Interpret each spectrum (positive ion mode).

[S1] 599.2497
70.065	17	C4H8N+
95.085	15	C7H11+
109.101	11	C8H13+
115.086	92	C5H11N2O+
116.070	16	C5H10NO2+
119.085	10	C9H11+
133.100	9
203.143	11	C14H19O+
294.315	12
324.326	100
325.328	25
342.337	17
479.246	10
505.222	25
511.274	13
527.265	10	C31H35N4O4+ (C2O3 lost)
537.251	15	C32H33N4O4+ (CH2O3 lost)
555.259	54	C32H35N4O5+ (CO2 lost)
ID: C33H35N4O7+; most likely C33H34N4O7 as [M+H]+. No structure assigned. This scan alone may not settle the call. RT = 19.3 min

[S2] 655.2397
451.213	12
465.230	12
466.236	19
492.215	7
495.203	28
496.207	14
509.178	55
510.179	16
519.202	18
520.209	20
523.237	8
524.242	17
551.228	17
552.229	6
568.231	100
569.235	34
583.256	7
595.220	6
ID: Tentative formulas, best first: C35H35N4O9+, score 0.20. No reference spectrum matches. RT = 19.4 min

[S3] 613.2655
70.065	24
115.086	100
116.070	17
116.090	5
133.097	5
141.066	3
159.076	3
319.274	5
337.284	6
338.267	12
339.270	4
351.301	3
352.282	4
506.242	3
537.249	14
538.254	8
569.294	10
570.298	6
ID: Small ions: 116.070 C5H10NO2+, 115.086 C5H11N2O+, 70.065 C4H8N+. Commonly read as 70.065 (proline immonium), though other structures fit. No confident formula. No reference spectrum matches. RT = 19.5 min

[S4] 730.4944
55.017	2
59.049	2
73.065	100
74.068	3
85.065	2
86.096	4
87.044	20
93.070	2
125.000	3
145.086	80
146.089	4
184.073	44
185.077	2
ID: Small ions: 145.086 C7H13O3+, 87.044 C4H7O2+, 73.065 C4H9O+. No confident formula. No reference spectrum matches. RT = 19.6 min

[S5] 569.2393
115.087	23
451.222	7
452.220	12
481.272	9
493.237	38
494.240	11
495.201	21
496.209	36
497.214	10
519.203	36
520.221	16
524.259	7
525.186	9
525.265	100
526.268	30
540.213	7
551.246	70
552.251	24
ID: The ion is C32H33N4O6+. This scan alone may not settle the call. RT = 19.7 min

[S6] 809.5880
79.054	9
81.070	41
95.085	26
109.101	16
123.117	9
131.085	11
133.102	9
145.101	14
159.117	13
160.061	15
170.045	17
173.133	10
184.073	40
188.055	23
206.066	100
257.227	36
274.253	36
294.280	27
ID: Small ions: 173.133 C13H17+, 170.045 C7H8NO4+, 160.061 C6H10NO4+, 159.117 C12H15+, 145.101 C11H13+, 133.102 C10H13+, 131.085 C10H11+, 123.117 C9H15+, 109.101 C8H13+, 95.085 C7H11+, 81.070 C6H9+, 79.054 C6H7+. No confident formula. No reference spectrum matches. RT = 19.9 min

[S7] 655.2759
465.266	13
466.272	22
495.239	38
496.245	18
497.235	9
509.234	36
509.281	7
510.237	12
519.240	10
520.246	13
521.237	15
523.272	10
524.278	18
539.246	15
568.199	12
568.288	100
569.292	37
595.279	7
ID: Best ion formula, uncertain: C36H39N4O8+. This scan alone may not settle the call. RT = 19.9 min

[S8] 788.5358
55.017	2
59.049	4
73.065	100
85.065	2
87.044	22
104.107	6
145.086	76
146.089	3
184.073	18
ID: Small ions: 145.086 C7H13O3+, 104.107 C5H14NO+, 87.044 C4H7O2+, 73.065 C4H9O+. No confident formula. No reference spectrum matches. RT = 20.0 min

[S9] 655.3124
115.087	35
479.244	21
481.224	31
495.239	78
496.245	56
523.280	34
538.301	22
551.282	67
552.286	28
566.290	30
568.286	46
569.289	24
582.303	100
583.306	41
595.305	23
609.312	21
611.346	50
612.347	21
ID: Small ions: 115.087 C5H11N2O+. No confident formula. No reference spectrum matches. RT = 20.1 min

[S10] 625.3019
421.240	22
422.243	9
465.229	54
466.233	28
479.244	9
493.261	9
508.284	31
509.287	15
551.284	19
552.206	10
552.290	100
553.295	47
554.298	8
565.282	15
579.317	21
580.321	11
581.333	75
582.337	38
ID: Best ion formula, uncertain: C36H41N4O6+. This scan alone may not settle the call. RT = 20.1 min

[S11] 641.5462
70.065	26	C4H8N+
115.087	100	C5H11N2O+
116.071	18	C5H10NO2+
116.090	4
121.101	3
133.099	5
157.102	4
159.077	4	C6H11N2O3+
184.074	9
203.144	4
319.312	3
347.306	7	C22H39N2O+
365.317	7	C22H41N2O2+
366.300	18	C22H40NO3+
367.305	3
383.327	4
501.229	3
554.273	4
ID: C37H73N2O6+; most likely C37H72N2O6 as [M+H]+. No structure assigned. Class: Carboxylic acids and derivatives. RT = 20.1 min.
Chance of each structure for C37H72N2O6 [M+H]+: CC(C)CCCCCCCCCCCC(CC(=O)NC(CCCN)C(=O)O)OC(=O)CC(O)CCCCCCCCCC(C)C (in silico), p=12% | CC(C)CCCCCCCCCCCC(O)CC(=O)NC(CCCN)C(=O)OC(CCCCCCCCCC(C)C)CC(=O)O (in silico), p=4% | none of these, p=84%

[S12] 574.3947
57.070	3
59.049	9	C3H7O+
71.085	11	C5H11+
85.101	8	C6H13+
87.044	6	C4H7O2+
89.060	3
117.055	100	C5H9O3+
121.065	12	C8H9O+
131.071	2
135.081	2
147.081	6	C10H11O+
149.097	3
161.081	5	C7H13O4+
165.091	5	C10H13O2+
191.144	2
247.206	24	C17H27O+
291.232	13	C19H31O2+
334.242	5
ID: [M+NH4]+ of C30H52O9; a weak lead is CCCCCCCCCc1ccc(OCCOCCOCCOCCOCCOCCOCC(=O)OC)cc1 or something close to it. RT = 20.2 min.
Chance of each structure for C30H52O9 [M+NH4]+: CCCCCCCCCc1ccc(OCCOCCOCCOCCOCCOCCOCC(=O)OC)cc1, p=41% | CCCCCCCCCc1ccc(OCCOCCOCCOCCOCCOCCOCCC(=O)O)cc1, p=19% | none of these, p=40%

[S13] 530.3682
57.070	2
59.049	8	C3H7O+
71.085	10	C5H11+
85.101	8	C6H13+
87.044	4	C4H7O2+
89.059	3
117.055	100	C5H9O3+
121.065	14	C8H9O+
131.071	2
133.086	2
135.080	3
147.081	5	C10H11O+
149.096	2
161.081	5	C7H13O4+
165.091	7	C10H13O2+
191.143	3
247.206	23	C17H27O+
291.232	12	C19H31O2+
ID: [M+NH4]+ of C28H48O8; a weak lead is CCCCCCCCCc1ccc(OCCOCCOCCOCCOCCOCC(=O)OC)cc1 or something close to it. RT = 20.3 min.
Chance of each structure for C28H48O8 [M+NH4]+: CCCCCCCCCc1ccc(OCCOCCOCCOCCOCCOCC(=O)OC)cc1, p=27% | CCCCCCC(C)(C)c1ccc(OCCOCCOCCOCCOCCOCC(=O)OC)cc1 (in silico), p=9% | none of these, p=64%

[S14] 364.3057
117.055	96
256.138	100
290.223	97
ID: Best ion formula, uncertain: C19H42NO5+. This scan alone may not settle the call. RT = 20.4 min

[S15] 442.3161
57.069	2
59.049	7	C3H7O+
71.085	10	C5H11+
85.101	9	C6H13+
87.044	8	C4H7O2+
117.055	100	C5H9O3+
121.065	15	C8H9O+
133.065	3
135.081	4
147.080	3
149.097	3
153.091	3
161.080	2
165.091	9	C10H13O2+
247.206	10	C17H27O+ (C7H17NO5 lost)
291.232	5	C19H31O2+ (C5H13NO4 lost)
431.998	4
433.007	2
ID: [M+NH4]+ of C24H40O6; a weak lead is CCCCCCCCCc1ccc(OCCOCCOCCOCC(=O)OC)cc1 or something close to it. RT = 20.4 min.
Chance of each structure for C24H40O6 [M+NH4]+: CCCCCCCCCc1ccc(OCCOCCOCCOCC(=O)OC)cc1, p=43% | CCCCCCC(C)(C)c1ccc(OCCOCCOCCOCC(=O)OC)cc1 (in silico), p=4% | none of these, p=53%

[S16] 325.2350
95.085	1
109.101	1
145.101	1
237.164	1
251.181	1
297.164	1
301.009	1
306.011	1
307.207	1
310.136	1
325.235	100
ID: Best ion formula, uncertain: C17H34NaO4+. This scan alone may not settle the call. RT = 20.5 min

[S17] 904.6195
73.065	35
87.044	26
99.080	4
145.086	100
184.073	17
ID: Small ions: 145.086 C7H13O3+, 87.044 C4H7O2+, 73.065 C4H9O+. No confident formula. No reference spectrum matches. RT = 20.6 min

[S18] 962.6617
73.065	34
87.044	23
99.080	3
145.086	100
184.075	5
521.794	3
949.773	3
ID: Small ions: 145.086 C7H13O3+, 87.044 C4H7O2+, 73.065 C4H9O+. No confident formula. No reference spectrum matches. RT = 20.9 min

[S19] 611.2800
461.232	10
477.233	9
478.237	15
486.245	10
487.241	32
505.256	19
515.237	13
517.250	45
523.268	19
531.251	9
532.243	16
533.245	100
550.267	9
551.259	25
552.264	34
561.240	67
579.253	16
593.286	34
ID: Precursor loses CH4O to 579.253, C2H4O2 to 551.259. No confident formula. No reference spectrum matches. RT = 20.9 min

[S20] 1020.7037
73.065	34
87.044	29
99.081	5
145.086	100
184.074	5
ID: Small ions: 145.086 C7H13O3+, 99.081 C6H11O+, 87.044 C4H7O2+, 73.065 C4H9O+. No confident formula. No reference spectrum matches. RT = 21.2 min

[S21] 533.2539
460.223	2
461.230	3
462.237	1
471.255	2
477.274	2
486.203	2
487.255	3
489.272	2
500.221	7
501.225	3
505.262	9
506.265	3
515.244	100	C33H31N4O2+ (H2O lost)
516.247	40
517.250	6
518.232	3
519.233	1
533.255	29	C33H33N4O3+ precursor
ID: Best ion formula, uncertain: C33H33N4O3+. RT = 21.3 min

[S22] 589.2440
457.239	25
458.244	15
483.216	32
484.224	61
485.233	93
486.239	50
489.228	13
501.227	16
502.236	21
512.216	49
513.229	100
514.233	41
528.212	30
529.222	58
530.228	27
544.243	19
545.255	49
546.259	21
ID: Precursor loses CO2 to 545.255, C2H4O2 to 529.222. No confident formula. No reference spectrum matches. RT = 21.3 min

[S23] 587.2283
455.223	20
456.230	10	C31H28N4+•
481.203	16	C32H25N4O+ (C3H6O4 lost)
482.210	28
483.217	71
484.225	29
487.212	14	C31H27N4O2+ (C4H4O3 lost)
496.190	10	C34H26NO3+ (CH5N3O2 lost)
499.212	12	C32H27N4O2+ (C3H4O3 lost)
500.221	17	C34H30NO3+ (CHN3O2 lost)
501.229	5	C32H29N4O2+ (C3H2O3 lost)
511.150	8
511.212	100	C33H27N4O2+ (C2H4O3 lost)
512.220	13	C33H28N4O2+•
513.206	5
527.208	53	C33H27N4O3+ (C2H4O2 lost)
528.212	9
543.238	38	C34H31N4O3+ (CO2 lost)
ID: Best ion formula, uncertain: C35H31N4O5+. This scan alone may not settle the call. RT = 21.3 min.
Chance of each structure for C35H30N4O5 [M+H]+: C=CC1=C(C)c2cc3[nH]c(c(C=CC(=O)O)c3C)c3c4nc(cc5[nH]c(cc1n2)c(C)c5C=C)C(C)=C4C(=O)C3C(=O)OC, p=27% | none of these, p=73%

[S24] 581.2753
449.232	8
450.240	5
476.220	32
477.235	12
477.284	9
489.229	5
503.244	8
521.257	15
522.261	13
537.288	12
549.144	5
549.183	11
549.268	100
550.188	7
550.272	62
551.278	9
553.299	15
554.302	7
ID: Best ion formula, uncertain: C34H37N4O5+. This scan alone may not settle the call. RT = 21.4 min

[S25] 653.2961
465.228	10
492.208	8
493.221	25	C29H33O7+ (C8H8N4 lost)
507.238	27	C31H31N4O3+ (C6H10O4 lost)
508.245	14	C28H34N3O6+ (C9H7NO lost)
519.238	15
522.222	13	C28H32N3O7+ (C9H9N lost)
535.249	8
536.256	12
551.263	8	C33H35N4O4+ (C4H6O3 lost)
562.258	9	C36H36NO5+ (CH5N3O2 lost)
565.280	22	C34H37N4O4+ (C3H4O3 lost)
566.282	11
577.292	11
580.286	15
594.208	9
594.283	100
595.278	18	C36H39N2O6+ (CH2N2O lost)
ID: Best ion formula, uncertain: C37H41N4O7+. RT = 21.7 min

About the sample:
Source given for the study: environmental samples
MS platform: Q Exactive
Preparation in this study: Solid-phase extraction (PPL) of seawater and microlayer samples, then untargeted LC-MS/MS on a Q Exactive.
Setting: seaspray mesocosm
Extract: solid-phase extraction (PPL)
Material: total organic matter
Project: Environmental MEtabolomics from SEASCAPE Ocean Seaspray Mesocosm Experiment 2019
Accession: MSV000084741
